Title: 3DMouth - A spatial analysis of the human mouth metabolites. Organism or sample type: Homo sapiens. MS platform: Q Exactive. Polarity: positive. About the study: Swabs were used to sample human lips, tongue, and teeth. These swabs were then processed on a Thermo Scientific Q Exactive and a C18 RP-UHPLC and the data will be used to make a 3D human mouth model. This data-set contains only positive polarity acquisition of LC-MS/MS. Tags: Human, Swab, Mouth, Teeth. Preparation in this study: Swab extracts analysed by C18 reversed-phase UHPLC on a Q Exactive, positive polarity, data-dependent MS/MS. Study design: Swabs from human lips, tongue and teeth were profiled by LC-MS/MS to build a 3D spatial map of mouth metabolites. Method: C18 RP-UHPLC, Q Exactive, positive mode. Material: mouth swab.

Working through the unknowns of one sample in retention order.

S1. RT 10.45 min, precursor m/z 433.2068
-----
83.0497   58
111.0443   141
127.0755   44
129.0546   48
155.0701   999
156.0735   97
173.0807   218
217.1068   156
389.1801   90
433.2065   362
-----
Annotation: [M+H]+ of C20H32O10; best candidate, uncertain: 1,4,7,14,17,20-hexaoxacyclohexacosane-8,13,21,26-tetrone, O=C1CCCCC(=O)OCCOCCOC(=O)CCCCC(=O)OCCOCCO1. Likely class: Carboxylic acids and derivatives.
Assigned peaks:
  83.0497 = C5H7O+
  111.0443 = C6H7O2+
  127.0755 = C7H11O2+
  129.0546 = C6H9O3+
  173.0807 = C8H13O4+
  217.1068 = C10H17O5+
  389.1801 = C18H29O9+ (loss of C2H4O)
  433.2065 = C20H33O10+ (precursor)
Candidates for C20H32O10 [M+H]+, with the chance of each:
  1,4,7,14,17,20-hexaoxacyclohexacosane-8,13,21,26-tetrone, O=C1CCCCC(=O)OCCOCCOC(=O)CCCCC(=O)OCCOCCO1 0.67
  not listed 0.33

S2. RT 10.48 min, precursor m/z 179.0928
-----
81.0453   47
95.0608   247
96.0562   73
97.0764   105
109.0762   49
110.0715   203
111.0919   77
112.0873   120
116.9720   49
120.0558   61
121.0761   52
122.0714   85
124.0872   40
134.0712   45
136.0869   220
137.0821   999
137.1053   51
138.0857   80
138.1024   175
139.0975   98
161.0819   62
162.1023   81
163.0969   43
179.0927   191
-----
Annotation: Likely formula C8H10N4O ([M+H]+, ion C8H11N4O+).
Assigned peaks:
  81.0453 = C4H5N2+ (loss of C4H6N2O)
  95.0608 = C5H7N2+ (loss of C3H4N2O)
  96.0562 = C4H6N3+ (loss of C4H5NO)
  97.0764 = C5H9N2+ (loss of C3H2N2O)
  109.0762 = C6H9N2+ (loss of C2H2N2O)
  110.0715 = C5H8N3+ (loss of C3H3NO)
  111.0919 = C6H11N2+ (loss of C2N2O)
  112.0873 = C5H10N3+ (loss of C3HNO)
  120.0558 = C6H6N3+ (loss of C2H5NO)
  121.0761 = C7H9N2+ (loss of CH2N2O)
  122.0714 = C6H8N3+ (loss of C2H3NO)
  124.0872 = C6H10N3+ (loss of C2HNO)
  134.0712 = C7H8N3+ (loss of CH3NO)
  136.0869 = C7H10N3+ (loss of HNCO)
  137.0821 = C6H9N4+ (loss of C2H2O)
  161.0819 = C8H9N4+ (loss of H2O)
  179.0927 = C8H11N4O+ (precursor)

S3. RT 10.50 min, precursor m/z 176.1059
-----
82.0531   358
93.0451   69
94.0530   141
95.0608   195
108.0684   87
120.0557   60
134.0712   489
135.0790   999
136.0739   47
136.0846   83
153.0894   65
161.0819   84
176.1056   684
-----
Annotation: Fragments with one fitting formula: 134.0712 C7H8N3+, 120.0557 C6H6N3+.

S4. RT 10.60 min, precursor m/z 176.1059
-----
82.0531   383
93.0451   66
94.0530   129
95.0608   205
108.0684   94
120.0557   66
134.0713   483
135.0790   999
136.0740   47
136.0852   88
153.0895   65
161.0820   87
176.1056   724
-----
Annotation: Fragments with one fitting formula: 134.0713 C7H8N3+, 120.0557 C6H6N3+.

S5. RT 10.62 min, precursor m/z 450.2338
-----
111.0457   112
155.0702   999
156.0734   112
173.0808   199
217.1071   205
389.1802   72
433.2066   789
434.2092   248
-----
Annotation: [M+NH4]+ of C20H32O10, probably 1,4,7,14,17,20-hexaoxacyclohexacosane-8,13,21,26-tetrone, O=C1CCCCC(=O)OCCOCCOC(=O)CCCCC(=O)OCCOCCO1. Likely class: Carboxylic acids and derivatives.
Assigned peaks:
  173.0808 = C8H13O4+
  217.1071 = C10H17O5+
  389.1802 = C18H29O9+ (loss of C2H7NO)
  433.2066 = C20H33O10+ (loss of NH3)
Candidates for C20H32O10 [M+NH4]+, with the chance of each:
  1,4,7,14,17,20-hexaoxacyclohexacosane-8,13,21,26-tetrone, O=C1CCCCC(=O)OCCOCCOC(=O)CCCCC(=O)OCCOCCO1 0.74
  not listed 0.26

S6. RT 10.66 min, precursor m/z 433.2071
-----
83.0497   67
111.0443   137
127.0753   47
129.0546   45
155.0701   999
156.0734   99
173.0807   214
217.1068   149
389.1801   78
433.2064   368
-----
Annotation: [M+H]+ of C20H32O10; best candidate, uncertain: 1,4,7,14,17,20-hexaoxacyclohexacosane-8,13,21,26-tetrone, O=C1CCCCC(=O)OCCOCCOC(=O)CCCCC(=O)OCCOCCO1. Likely class: Carboxylic acids and derivatives.
Assigned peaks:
  83.0497 = C5H7O+
  111.0443 = C6H7O2+
  127.0753 = C7H11O2+
  129.0546 = C6H9O3+
  173.0807 = C8H13O4+
  217.1068 = C10H17O5+
  389.1801 = C18H29O9+ (loss of C2H4O)
  433.2064 = C20H33O10+ (precursor)
Candidates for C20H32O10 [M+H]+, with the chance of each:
  1,4,7,14,17,20-hexaoxacyclohexacosane-8,13,21,26-tetrone, O=C1CCCCC(=O)OCCOCCOC(=O)CCCCC(=O)OCCOCCO1 0.67
  not listed 0.33

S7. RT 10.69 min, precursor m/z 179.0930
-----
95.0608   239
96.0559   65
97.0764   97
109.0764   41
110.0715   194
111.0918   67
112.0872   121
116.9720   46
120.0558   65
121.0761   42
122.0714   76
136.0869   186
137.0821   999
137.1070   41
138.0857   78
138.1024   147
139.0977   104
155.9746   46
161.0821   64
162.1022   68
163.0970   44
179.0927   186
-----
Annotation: Likely formula C8H10N4O ([M+H]+, ion C8H11N4O+).
Assigned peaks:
  95.0608 = C5H7N2+ (loss of C3H4N2O)
  96.0559 = C4H6N3+ (loss of C4H5NO)
  97.0764 = C5H9N2+ (loss of C3H2N2O)
  109.0764 = C6H9N2+ (loss of C2H2N2O)
  110.0715 = C5H8N3+ (loss of C3H3NO)
  111.0918 = C6H11N2+ (loss of C2N2O)
  112.0872 = C5H10N3+ (loss of C3HNO)
  120.0558 = C6H6N3+ (loss of C2H5NO)
  121.0761 = C7H9N2+ (loss of CH2N2O)
  122.0714 = C6H8N3+ (loss of C2H3NO)
  136.0869 = C7H10N3+ (loss of HNCO)
  137.0821 = C6H9N4+ (loss of C2H2O)
  161.0821 = C8H9N4+ (loss of H2O)
  179.0927 = C8H11N4O+ (precursor)

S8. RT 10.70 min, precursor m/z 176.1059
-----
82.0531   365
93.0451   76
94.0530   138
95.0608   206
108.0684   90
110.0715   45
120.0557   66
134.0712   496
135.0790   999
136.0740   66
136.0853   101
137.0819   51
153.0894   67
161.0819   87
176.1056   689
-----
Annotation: Fragments with one fitting formula: 134.0712 C7H8N3+, 120.0557 C6H6N3+.

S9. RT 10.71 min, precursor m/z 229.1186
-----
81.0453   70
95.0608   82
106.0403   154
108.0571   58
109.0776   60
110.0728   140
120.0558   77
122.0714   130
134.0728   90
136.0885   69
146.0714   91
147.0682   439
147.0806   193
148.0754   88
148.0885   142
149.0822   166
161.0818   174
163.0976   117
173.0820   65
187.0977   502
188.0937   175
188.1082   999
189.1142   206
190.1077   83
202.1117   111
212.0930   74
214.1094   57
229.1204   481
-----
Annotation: Best ion formula, uncertain: C11H13N6+. This spectrum alone may not be enough to confirm it.

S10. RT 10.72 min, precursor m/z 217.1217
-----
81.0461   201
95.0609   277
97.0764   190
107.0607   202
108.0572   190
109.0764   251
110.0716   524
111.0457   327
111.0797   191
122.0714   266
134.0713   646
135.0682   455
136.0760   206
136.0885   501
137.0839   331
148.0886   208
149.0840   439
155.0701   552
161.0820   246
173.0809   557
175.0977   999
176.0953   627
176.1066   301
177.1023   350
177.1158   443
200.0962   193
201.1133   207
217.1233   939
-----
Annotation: Losses from the precursor: NH3 to 200.0962. Fragments with one fitting formula: 122.0714 C6H8N3+, 110.0716 C5H8N3+, 109.0764 C6H9N2+, 97.0764 C5H9N2+, 95.0609 C5H7N2+. Commonly read as 110.0716 (histidine immonium), though other structures fit.

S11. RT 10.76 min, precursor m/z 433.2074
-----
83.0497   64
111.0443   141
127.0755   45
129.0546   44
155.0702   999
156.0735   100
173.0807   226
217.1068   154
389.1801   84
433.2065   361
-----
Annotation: [M+H]+ of C20H32O10; best candidate, uncertain: 1,4,7,14,17,20-hexaoxacyclohexacosane-8,13,21,26-tetrone, O=C1CCCCC(=O)OCCOCCOC(=O)CCCCC(=O)OCCOCCO1.
Assigned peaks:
  83.0497 = C5H7O+
  111.0443 = C6H7O2+
  127.0755 = C7H11O2+
  129.0546 = C6H9O3+
  173.0807 = C8H13O4+
  217.1068 = C10H17O5+
  389.1801 = C18H29O9+ (loss of C2H4O)
  433.2065 = C20H33O10+ (precursor)
Candidates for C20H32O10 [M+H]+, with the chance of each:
  1,4,7,14,17,20-hexaoxacyclohexacosane-8,13,21,26-tetrone, O=C1CCCCC(=O)OCCOCCOC(=O)CCCCC(=O)OCCOCCO1 0.67
  not listed 0.33

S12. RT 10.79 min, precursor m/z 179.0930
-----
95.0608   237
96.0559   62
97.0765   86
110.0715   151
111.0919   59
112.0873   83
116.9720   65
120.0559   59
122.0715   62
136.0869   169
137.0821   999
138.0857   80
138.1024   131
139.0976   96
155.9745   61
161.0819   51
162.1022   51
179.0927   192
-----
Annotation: Likely formula C8H10N4O ([M+H]+, ion C8H11N4O+).
Assigned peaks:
  95.0608 = C5H7N2+ (loss of C3H4N2O)
  96.0559 = C4H6N3+ (loss of C4H5NO)
  97.0765 = C5H9N2+ (loss of C3H2N2O)
  110.0715 = C5H8N3+ (loss of C3H3NO)
  111.0919 = C6H11N2+ (loss of C2N2O)
  112.0873 = C5H10N3+ (loss of C3HNO)
  120.0559 = C6H6N3+ (loss of C2H5NO)
  122.0715 = C6H8N3+ (loss of C2H3NO)
  136.0869 = C7H10N3+ (loss of HNCO)
  137.0821 = C6H9N4+ (loss of C2H2O)
  161.0819 = C8H9N4+ (loss of H2O)
  179.0927 = C8H11N4O+ (precursor)

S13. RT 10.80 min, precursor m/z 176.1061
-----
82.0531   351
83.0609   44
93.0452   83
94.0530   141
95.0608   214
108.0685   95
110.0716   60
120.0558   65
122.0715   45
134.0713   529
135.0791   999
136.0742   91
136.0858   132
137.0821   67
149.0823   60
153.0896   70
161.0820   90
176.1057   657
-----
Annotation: Fragments with one fitting formula: 134.0713 C7H8N3+, 120.0558 C6H6N3+, 110.0716 C5H8N3+.

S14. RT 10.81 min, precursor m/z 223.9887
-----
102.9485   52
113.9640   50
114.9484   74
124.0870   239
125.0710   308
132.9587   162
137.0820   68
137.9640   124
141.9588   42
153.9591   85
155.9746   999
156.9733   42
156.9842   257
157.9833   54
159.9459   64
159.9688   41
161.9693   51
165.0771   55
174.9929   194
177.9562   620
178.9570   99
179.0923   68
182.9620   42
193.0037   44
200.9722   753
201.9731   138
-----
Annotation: Likely inorganic or metal-containing ion.

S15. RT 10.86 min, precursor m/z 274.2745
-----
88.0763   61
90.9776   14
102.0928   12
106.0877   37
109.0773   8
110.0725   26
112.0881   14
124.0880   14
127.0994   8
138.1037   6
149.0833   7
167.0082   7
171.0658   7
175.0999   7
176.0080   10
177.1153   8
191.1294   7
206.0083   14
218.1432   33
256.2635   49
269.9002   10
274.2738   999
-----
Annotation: [M+H]+ of C16H35NO2; a weak lead is Lauryldiethanolamine, CCCCCCCCCCCCN(CCO)CCO or something close to it.

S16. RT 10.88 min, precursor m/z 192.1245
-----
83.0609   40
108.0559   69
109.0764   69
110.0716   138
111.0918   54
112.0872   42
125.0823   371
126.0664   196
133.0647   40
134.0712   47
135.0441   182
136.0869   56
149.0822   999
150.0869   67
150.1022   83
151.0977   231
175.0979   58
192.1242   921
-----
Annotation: Likely formula C9H13N5 ([M+H]+, ion C9H14N5+).
Assigned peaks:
  83.0609 = C4H7N2+
  108.0559 = C5H6N3+ (loss of C4H8N2)
  109.0764 = C6H9N2+ (loss of C3H5N3)
  110.0716 = C5H8N3+ (loss of C4H6N2)
  111.0918 = C6H11N2+ (loss of C3H3N3)
  112.0872 = C5H10N3+ (loss of C4H4N2)
  125.0823 = C5H9N4+ (loss of C4H5N)
  134.0712 = C7H8N3+ (loss of C2H6N2)
  136.0869 = C7H10N3+ (loss of C2H4N2)
  149.0822 = C7H9N4+ (loss of C2H5N)
  150.1022 = C8H12N3+ (loss of CH2N2)
  151.0977 = C7H11N4+ (loss of C2H3N)
  175.0979 = C9H11N4+ (loss of NH3)
  192.1242 = C9H14N5+ (precursor)

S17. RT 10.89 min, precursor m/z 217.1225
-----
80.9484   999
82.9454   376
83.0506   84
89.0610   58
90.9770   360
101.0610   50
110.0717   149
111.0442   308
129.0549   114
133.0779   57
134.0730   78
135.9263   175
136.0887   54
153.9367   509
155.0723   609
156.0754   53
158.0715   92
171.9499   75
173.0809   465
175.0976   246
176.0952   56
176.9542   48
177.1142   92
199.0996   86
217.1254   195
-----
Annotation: Best ion formula, uncertain: C14H17O2+. This spectrum alone may not be enough to confirm it. Some main peaks are unassigned, so the spectrum may be mixed.

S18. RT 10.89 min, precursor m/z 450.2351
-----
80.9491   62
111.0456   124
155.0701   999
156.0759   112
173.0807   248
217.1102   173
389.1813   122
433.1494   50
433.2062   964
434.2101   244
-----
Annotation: [M+NH4]+ of C20H32O10, probably 1,4,7,14,17,20-hexaoxacyclohexacosane-8,13,21,26-tetrone, O=C1CCCCC(=O)OCCOCCOC(=O)CCCCC(=O)OCCOCCO1. Likely class: Carboxylic acids and derivatives.
Assigned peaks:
  173.0807 = C8H13O4+
  217.1102 = C13H15NO2+•
  389.1813 = C18H29O9+ (loss of C2H7NO)
  433.2062 = C20H33O10+ (loss of NH3)
Candidates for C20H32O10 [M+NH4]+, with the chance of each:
  1,4,7,14,17,20-hexaoxacyclohexacosane-8,13,21,26-tetrone, O=C1CCCCC(=O)OCCOCCOC(=O)CCCCC(=O)OCCOCCO1 0.74
  not listed 0.26

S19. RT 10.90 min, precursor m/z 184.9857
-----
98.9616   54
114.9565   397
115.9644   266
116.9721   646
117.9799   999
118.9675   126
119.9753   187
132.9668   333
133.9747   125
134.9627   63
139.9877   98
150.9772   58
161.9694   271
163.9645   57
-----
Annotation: Likely inorganic or metal-containing ion.
